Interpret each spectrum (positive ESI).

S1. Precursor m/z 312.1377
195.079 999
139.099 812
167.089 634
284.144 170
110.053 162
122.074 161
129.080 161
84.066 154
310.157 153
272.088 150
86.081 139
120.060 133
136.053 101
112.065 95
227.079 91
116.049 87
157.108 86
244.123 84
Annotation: Small ions: 116.049 C8H6N+. Ranked ion formulas (unconfirmed): C14H22N3O3S+ (score 0.37, explains 54%). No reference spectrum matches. It comes off at 2.3 min.

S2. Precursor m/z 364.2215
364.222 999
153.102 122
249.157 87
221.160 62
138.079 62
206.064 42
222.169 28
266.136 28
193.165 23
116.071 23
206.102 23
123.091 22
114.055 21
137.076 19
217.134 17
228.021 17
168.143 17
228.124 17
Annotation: Small ions: 123.091 C7H11N2+, 116.071 C5H10NO2+, 114.055 C5H8NO2+. No confident formula. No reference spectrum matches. It comes off at 3.4 min.

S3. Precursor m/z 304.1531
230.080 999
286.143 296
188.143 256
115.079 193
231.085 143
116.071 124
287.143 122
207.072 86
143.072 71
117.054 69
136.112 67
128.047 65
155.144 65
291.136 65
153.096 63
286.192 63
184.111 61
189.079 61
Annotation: Best ion formula, uncertain: C17H22NO4+. Estimated probability 0.87. It comes off at 3.3 min.
Assigned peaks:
  116.071: C5H10NO2+
  117.054: C5H9O3+
  136.112: C9H14N+
  184.111: C13H14N+
  188.143: C13H18N+
  230.080: C13H12NO3+ loss of C4H10O
  286.143: C17H20NO3+ loss of H2O
Possible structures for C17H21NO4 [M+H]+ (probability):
  Hydromorphinol, CN1CCC23c4c5ccc(O)c4OC2C(O)CCC3(O)C1C5 0.24
  CCc1cc2c(cc1=COCC(C)C)NC=C(C(=O)O)C=2O 0.03
  none of these 0.73

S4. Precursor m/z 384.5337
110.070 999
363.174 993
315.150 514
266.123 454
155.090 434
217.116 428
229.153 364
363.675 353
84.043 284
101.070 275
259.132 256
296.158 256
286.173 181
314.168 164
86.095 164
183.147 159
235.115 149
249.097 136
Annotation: Small ions: 101.070 C4H9N2O+, 86.095 C5H12N+. No confident formula. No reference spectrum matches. It comes off at 2.1 min.

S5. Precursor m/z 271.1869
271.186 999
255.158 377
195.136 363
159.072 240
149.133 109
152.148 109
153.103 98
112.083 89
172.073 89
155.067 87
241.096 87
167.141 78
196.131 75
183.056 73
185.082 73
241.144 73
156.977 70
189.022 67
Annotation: No confident formula. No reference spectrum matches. It comes off at 3.4 min.

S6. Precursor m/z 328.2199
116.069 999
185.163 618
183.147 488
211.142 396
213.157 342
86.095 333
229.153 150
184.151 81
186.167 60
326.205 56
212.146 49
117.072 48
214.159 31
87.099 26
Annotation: Small ions: 116.069 C5H10NO2+, 86.095 C5H12N+. No confident formula. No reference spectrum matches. It comes off at 2.1 min.

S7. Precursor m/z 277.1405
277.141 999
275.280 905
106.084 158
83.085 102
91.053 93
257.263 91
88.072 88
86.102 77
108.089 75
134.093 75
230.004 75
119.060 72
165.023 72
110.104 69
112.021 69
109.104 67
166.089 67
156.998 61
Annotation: Composition C14H22NaO4+; not identified further. This ion alone may not settle the call. It comes off at 3.4 min.

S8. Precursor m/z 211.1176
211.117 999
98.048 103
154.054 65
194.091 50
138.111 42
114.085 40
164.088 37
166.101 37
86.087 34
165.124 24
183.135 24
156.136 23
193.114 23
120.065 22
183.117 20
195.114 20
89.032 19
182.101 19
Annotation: Mass differences fit NH3 to 194.091. No confident formula. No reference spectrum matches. It comes off at 3.1 min.

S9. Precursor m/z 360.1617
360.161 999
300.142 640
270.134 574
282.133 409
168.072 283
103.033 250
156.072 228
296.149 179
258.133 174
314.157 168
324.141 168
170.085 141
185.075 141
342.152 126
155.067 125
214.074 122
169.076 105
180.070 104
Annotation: Mass differences fit H2O to 342.152, 2 H2O to 324.141, CH2O2 to 314.157. No confident formula. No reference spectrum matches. It comes off at 3.2 min.

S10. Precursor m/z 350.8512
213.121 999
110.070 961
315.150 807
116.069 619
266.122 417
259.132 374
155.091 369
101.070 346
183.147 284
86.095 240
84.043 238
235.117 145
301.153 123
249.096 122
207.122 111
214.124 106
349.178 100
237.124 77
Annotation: Small ions: 101.070 C4H9N2O+, 86.095 C5H12N+. No confident formula. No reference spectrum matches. It comes off at 2.1 min.

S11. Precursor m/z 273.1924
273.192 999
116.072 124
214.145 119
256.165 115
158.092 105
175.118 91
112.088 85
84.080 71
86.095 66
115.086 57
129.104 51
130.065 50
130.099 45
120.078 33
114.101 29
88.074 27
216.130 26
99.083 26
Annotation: Ion C12H25N4O3+, likely [M+H]+ of C12H24N4O3; structure open. It comes off at 2.0 min.

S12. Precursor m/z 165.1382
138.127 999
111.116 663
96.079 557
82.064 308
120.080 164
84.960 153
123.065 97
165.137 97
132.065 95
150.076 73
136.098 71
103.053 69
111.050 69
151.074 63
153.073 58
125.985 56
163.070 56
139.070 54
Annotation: Ion C10H17N2+, likely [M+H]+ of C10H16N2; structure open. A better scan would help confirm this. Estimated probability 0.81. It comes off at 3.3 min.
Assigned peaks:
  82.064: C5H8N+ loss of C5H9N
  111.116: C8H15+ loss of C2H2N2
  120.080: C8H10N+ loss of C2H7N
  138.127: C9H16N+ loss of HCN
  165.137: C10H17N2+ (precursor)

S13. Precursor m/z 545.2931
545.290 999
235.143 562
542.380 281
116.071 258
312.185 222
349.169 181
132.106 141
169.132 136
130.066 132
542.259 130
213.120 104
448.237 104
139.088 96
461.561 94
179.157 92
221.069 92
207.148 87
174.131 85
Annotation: Ion C26H42N4NaO7+, likely [M+Na]+ of C26H42N4O7; structure open. This ion alone may not settle the call. Estimated probability 0.89. It comes off at 3.3 min.
Assigned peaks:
  116.071: C5H10NO2+
  130.066: C9H8N+
  169.132: C7H18N2NaO+
  207.148: C12H19N2O+
  545.290: C26H42N4NaO7+ (precursor)

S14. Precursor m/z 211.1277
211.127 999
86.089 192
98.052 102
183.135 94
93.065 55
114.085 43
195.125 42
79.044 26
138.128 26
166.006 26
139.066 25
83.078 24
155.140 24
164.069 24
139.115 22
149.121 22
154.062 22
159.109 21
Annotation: Small ions: 138.128 C9H16N+. No confident formula. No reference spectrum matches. It comes off at 3.2 min.

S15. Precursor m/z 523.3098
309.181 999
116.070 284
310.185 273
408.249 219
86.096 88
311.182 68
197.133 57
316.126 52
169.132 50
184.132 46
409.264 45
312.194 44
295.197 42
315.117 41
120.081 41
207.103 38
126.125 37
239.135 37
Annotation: Ion C26H43N4O7+, likely [M+H]+ of C26H42N4O7; structure open. A better scan would help confirm this. Estimated probability 0.89. It comes off at 3.3 min.
Assigned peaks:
  86.096: C5H12N+
  116.070: C5H10NO2+
  120.081: C8H10N+
  197.133: C15H17+
  295.197: C11H27N4O5+
  309.181: C16H25N2O4+
  312.194: C20H26NO2+
  315.117: C13H19N2O7+
  408.249: C21H34N3O5+
  409.264: C17H37N4O7+

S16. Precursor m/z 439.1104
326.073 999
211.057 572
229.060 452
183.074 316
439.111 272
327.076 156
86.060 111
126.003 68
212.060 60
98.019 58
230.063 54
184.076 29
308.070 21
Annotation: Small ions: 86.060 C4H8NO+. Ranked ion formulas (unconfirmed): C20H20N2NaO8+ (score 0.33, explains 93%). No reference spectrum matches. It comes off at 2.5 min.

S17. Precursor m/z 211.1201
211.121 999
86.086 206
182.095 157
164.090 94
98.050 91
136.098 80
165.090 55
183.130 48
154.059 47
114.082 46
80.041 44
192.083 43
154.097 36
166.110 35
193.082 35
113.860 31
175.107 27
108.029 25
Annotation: No confident formula. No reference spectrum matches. It comes off at 3.1 min.

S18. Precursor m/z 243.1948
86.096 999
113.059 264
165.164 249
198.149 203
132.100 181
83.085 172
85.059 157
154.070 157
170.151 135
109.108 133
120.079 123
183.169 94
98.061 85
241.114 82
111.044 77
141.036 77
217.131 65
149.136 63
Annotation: Small ions: 165.164 C12H21+, 83.085 C6H11+. No confident formula. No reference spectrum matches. It comes off at 3.4 min.

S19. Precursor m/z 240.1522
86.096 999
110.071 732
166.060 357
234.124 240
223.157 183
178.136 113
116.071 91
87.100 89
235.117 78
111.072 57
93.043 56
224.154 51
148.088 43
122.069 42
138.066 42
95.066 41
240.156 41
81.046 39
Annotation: Small ions: 86.096 C5H12N+. No confident formula. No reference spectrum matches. It comes off at 2.1 min.

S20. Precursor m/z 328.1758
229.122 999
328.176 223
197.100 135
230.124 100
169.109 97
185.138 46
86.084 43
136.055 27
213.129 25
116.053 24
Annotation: No confident formula. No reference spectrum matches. It comes off at 2.3 min.

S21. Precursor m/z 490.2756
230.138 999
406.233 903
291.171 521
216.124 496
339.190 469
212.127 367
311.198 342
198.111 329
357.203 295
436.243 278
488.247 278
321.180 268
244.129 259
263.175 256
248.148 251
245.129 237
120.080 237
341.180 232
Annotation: Ion C22H40N3O9+, likely [M+H]+ of C22H39N3O9; structure open. Class: Carboxylic acids and derivatives. Estimated probability 0.88. It comes off at 2.1 min.
Assigned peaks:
  120.080: C8H10N+
  198.111: C10H16NO3+
  212.127: C11H18NO3+
  216.124: C10H18NO4+
  230.138: C11H20NO4+
  244.129: C10H18N3O4+
  245.129: C14H17N2O2+
  248.148: C11H22NO5+
  263.175: C15H23N2O2+
  339.190: C17H27N2O5+
  341.180: C14H29O9+
  357.203: C17H29N2O6+
  406.233: C21H32N3O5+ loss of CH8O4
  436.243: C22H34N3O6+ loss of 3 H2O

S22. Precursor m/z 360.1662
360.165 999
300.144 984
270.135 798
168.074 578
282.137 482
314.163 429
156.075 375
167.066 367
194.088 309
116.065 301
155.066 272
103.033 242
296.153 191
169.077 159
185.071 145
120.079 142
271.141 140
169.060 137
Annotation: Mass differences fit C2H4O2 to 300.144. No confident formula. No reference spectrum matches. It comes off at 3.2 min.

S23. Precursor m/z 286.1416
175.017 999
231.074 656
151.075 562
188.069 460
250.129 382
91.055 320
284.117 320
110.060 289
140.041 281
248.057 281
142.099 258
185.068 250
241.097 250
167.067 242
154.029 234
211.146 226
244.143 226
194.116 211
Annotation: No confident formula. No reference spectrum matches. It comes off at 3.3 min.

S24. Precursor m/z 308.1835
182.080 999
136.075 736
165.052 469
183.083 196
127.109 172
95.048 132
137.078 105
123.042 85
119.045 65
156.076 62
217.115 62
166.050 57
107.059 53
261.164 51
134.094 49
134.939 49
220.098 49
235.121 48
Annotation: [M+H]+ of C17H25NO4; a weak lead is Tyr-C8:0, CCCCCCCC(=O)NC(Cc1ccc(O)cc1)C(=O)O or something close to it. A better scan would help confirm this. Estimated probability 0.70. It comes off at 3.3 min.
Assigned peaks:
  95.048: C6H7O+
  136.075: C8H10NO+
  166.050: C8H8NO3+
  182.080: C9H12NO3+
  220.098: C12H14NO3+ loss of C5H12O
Possible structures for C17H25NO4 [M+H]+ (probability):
  Tyr-C8:0, CCCCCCCC(=O)NC(Cc1ccc(O)cc1)C(=O)O 0.38
  CCC(C)CCCC(=O)NC(Cc1ccc(O)cc1)C(=O)O (in silico) 0.03
  none of these 0.59

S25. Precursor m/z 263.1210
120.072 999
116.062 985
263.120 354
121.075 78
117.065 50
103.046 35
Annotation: Ranked ion formulas (unconfirmed): C14H19N2OS+ (score 0.69, explains 85%). If right, neutral C14H18N2OS, [M+H]+. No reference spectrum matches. It comes off at 2.2 min.

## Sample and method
Source given for the study: Homo sapiens
Mass spectrometer: maXis
Setting: anaerobic
Extract: SPE, 100% methanol elution
Material: culture supernatant
Medium: tryptic soy broth
Strain: Clostridium aldenense WAL-18727
Method: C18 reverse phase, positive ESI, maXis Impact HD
Dataset: HMP cultures full set
